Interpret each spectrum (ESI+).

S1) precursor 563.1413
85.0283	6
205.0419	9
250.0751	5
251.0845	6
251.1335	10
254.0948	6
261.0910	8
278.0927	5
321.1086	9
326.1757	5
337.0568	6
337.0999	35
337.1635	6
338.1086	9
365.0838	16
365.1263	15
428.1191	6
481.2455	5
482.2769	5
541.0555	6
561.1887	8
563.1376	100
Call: Tentative formulas, best first: C23H33O12P2+ (score 0.24, explains 87%). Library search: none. RT 2.8 min.

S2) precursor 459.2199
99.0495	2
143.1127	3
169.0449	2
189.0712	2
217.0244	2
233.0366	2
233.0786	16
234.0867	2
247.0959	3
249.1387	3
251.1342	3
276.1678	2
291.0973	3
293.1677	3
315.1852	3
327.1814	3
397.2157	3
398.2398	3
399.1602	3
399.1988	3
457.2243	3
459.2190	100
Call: Precursor loses C2H4O2 to 399.1988, C5H8O4 to 327.1814. Formula: undetermined. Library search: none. RT 3.9 min.

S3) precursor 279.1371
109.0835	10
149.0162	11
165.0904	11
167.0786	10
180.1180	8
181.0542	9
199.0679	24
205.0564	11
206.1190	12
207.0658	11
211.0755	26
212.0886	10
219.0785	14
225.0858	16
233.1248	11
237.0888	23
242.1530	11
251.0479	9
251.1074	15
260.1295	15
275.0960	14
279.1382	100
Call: Precursor loses C2H4 to 251.1074, C5H8 to 211.0755. Formula: undetermined. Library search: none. RT 3.8 min.

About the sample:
Source: Homo sapiens
Mass spectrometer: maXis
Preparation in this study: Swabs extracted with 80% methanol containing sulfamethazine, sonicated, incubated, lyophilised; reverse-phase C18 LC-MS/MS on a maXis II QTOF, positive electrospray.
Sample metadata: extract: 80% methanol; clinical group: deceased; treatment: decomposition of donor body outdoors; method: reverse phase C18, positive ESI, maXis II; material: skin swab
Dataset: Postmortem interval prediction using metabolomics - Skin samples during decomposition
